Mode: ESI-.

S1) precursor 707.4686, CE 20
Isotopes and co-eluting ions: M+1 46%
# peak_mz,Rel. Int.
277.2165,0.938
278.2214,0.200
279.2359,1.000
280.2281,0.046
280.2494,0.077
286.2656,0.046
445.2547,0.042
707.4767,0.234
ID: Composition C40H68O8P-; not identified further. This scan alone may not settle the call. tR 3.7 min.

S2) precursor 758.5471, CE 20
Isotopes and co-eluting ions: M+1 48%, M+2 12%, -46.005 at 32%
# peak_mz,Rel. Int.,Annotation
101.0245,0.152,C4H5O3-
143.0372,0.045,
179.0536,0.054,
225.2205,0.035,
271.2379,0.034,
296.2655,0.033,
532.4772,0.211,C34H62NO3-
533.4718,0.110,C38H61O-
550.4792,0.092,
551.4840,0.048,C38H63O2-
712.5441,1.000,
713.5443,0.472,C40H75NO9-•
713.7384,0.048,
714.5514,0.147,C40H76NO9- (CO2 lost)
ID: Composition C41H76NO11-; not identified further. tR 3.8 min.

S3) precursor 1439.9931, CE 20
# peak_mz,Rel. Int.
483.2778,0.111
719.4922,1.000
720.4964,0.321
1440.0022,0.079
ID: Tentative composition C76H145O20P2-. Another ion of the same compound would help confirm this. Some main peaks are unassigned, so the spectrum may be mixed. tR 3.9 min.

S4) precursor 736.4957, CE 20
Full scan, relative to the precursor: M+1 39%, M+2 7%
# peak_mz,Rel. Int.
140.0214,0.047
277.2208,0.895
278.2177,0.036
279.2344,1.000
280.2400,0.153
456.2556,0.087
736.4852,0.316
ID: C41H71NO8P-; most likely C41H72NO8P as [M-H]-. No structure assigned. tR 3.9 min.

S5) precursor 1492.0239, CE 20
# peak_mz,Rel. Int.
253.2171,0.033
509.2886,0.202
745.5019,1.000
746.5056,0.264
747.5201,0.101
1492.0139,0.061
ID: Tentative composition C80H149O20P2-. Another ion of the same compound would help confirm this. Some main peaks are unassigned, so the spectrum may be mixed. tR 3.9 min.

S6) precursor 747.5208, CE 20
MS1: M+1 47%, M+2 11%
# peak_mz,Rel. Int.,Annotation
152.9978,0.042,
255.2331,1.000,C16H31O2-
256.2352,0.163,
281.2489,0.423,C18H33O2-
282.2511,0.087,
417.2405,0.049,C21H38O6P-
747.5181,0.645,C40H76O10P- precursor
ID: Tentative composition C40H76O10P-. tR 4.0 min.

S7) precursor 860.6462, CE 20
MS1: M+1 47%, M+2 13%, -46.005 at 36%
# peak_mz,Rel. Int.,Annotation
119.0385,0.189,C7H5NO-•
178.7920,0.205,
279.2258,0.165,
355.3232,0.205,C22H43O3-
526.9548,0.157,
814.5620,0.189,
814.6456,1.000,C46H88NO10- (CH2O2 lost)
815.6323,0.315,C46H87O11- (CH3NO lost)
ID: Tentative composition C47H90NO12-. tR 4.8 min.

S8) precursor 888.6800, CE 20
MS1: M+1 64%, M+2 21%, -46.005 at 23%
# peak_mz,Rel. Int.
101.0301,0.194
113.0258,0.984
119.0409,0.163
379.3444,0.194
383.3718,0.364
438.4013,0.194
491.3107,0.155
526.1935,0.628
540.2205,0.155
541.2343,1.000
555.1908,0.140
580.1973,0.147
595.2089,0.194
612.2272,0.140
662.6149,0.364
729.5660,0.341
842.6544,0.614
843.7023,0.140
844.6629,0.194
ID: Tentative composition C49H94NO12-. tR 5.3 min.

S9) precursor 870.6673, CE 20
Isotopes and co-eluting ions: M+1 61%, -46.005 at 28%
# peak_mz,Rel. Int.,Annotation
101.0230,0.048,
152.9933,0.035,
179.0536,0.068,
337.3513,0.036,
367.3605,0.135,C24H47O2-
368.3731,0.119,
369.3687,0.058,
382.3683,0.077,C24H48NO2-
420.2297,0.064,
518.2162,0.497,
644.6148,0.150,C46H78N-
662.6170,0.076,
663.6165,0.064,
736.6113,0.063,C44H82NO7-
781.5806,0.043,C45H81O10- (C4H11NO lost)
782.5891,0.110,C45H82O10-•
824.6604,1.000,C48H90NO9- (CH2O2 lost)
825.6172,0.055,
825.6829,0.330,
826.6708,0.169,
827.7043,0.058,
868.6126,0.064,
ID: Tentative composition C49H92NO11-. tR 5.5 min.

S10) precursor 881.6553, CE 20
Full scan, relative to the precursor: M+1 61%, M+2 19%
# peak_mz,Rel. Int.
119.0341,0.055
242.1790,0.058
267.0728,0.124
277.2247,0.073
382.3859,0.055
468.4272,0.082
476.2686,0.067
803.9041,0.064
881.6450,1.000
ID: Tentative composition C54H89O9-. This scan alone may not settle the call. tR 5.7 min.

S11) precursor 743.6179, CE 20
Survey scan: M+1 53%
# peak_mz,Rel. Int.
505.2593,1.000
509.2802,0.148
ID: Tentative composition C47H83O6-. This scan alone may not settle the call. Some main peaks are unassigned, so the spectrum may be mixed. tR 5.7 min.

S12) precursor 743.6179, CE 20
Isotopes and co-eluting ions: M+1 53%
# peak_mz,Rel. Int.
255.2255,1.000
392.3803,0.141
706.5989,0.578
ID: Tentative composition C47H83O6-. This scan alone may not settle the call. Some main peaks are unassigned, so the spectrum may be mixed. tR 5.7 min.

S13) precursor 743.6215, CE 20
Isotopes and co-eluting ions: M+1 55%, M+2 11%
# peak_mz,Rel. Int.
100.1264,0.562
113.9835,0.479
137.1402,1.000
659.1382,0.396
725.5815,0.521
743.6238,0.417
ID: Tentative composition C47H83O6-. This scan alone may not settle the call. Some main peaks are unassigned, so the spectrum may be mixed. tR 5.7 min.

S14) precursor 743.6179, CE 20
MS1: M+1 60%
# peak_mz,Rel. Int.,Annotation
279.2320,1.000,C18H31O2-
706.6628,0.714,
ID: Tentative composition C47H83O6-. This scan alone may not settle the call. tR 5.8 min.

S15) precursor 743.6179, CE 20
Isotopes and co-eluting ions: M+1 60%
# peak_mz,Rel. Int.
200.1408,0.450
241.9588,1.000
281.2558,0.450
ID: Tentative composition C47H83O6-. This scan alone may not settle the call. Some main peaks are unassigned, so the spectrum may be mixed. tR 5.8 min.

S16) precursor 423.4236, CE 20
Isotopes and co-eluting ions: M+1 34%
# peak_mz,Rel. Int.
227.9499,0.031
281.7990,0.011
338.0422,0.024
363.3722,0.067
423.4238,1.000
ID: Tentative composition C28H55O2-. tR 5.8 min.

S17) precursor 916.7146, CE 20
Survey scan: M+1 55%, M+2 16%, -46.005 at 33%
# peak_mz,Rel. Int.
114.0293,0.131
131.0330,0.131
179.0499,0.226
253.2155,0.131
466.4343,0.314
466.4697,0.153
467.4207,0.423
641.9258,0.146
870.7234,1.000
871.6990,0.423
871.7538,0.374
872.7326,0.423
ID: Composition C51H98NO12-; not identified further. This scan alone may not settle the call. Some main peaks are unassigned, so the spectrum may be mixed. tR 5.8 min.

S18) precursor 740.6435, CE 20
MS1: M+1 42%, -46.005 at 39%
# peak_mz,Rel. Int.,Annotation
160.0172,0.481,
227.0318,0.461,
265.2194,0.692,C17H29O2-
265.3174,0.539,
282.2496,0.442,
407.3999,0.461,
440.4106,0.923,C27H54NO3-
480.2027,1.000,
694.6375,0.846,C43H84NO5- (CH2O2 lost)
ID: Tentative composition C44H86NO7-. Likely class: Sphingolipids. tR 5.9 min.

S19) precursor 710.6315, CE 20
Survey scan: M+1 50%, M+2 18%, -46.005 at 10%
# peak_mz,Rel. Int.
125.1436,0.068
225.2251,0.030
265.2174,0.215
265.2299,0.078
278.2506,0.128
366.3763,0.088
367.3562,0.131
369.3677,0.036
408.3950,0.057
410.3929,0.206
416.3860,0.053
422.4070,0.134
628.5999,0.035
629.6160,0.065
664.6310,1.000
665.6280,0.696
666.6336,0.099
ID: Composition C43H84NO6-; not identified further. tR 6.0 min.

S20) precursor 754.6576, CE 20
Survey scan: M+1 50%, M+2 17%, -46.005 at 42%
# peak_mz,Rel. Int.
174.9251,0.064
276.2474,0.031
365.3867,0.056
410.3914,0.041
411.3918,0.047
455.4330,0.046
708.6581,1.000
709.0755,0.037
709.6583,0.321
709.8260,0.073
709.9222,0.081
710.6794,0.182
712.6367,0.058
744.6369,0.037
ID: Composition C45H88NO7-; not identified further. This scan alone may not settle the call. tR 6.2 min.

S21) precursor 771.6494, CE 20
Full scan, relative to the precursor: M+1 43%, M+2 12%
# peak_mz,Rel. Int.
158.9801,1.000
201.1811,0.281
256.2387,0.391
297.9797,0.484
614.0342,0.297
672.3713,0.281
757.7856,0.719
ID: Tentative composition C49H87O6-. This scan alone may not settle the call. Some main peaks are unassigned, so the spectrum may be mixed. tR 6.2 min.

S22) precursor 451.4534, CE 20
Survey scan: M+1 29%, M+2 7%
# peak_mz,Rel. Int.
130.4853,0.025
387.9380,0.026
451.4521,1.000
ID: Tentative composition C30H59O2-. This scan alone may not settle the call. tR 6.3 min.

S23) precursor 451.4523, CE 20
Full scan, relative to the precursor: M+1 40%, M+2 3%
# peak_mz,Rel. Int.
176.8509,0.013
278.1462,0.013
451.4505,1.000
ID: Tentative composition C30H59O2-. This scan alone may not settle the call. tR 6.3 min.

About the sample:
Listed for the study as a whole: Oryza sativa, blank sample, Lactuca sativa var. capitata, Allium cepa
Instrument: Waters Xevo G2 Q-Tof
This injection: growth med: soil (promix and vermiculite); tissue: leaf, stem; organism: Cucumis sativus; cultivar: Kyoshizuku
Project: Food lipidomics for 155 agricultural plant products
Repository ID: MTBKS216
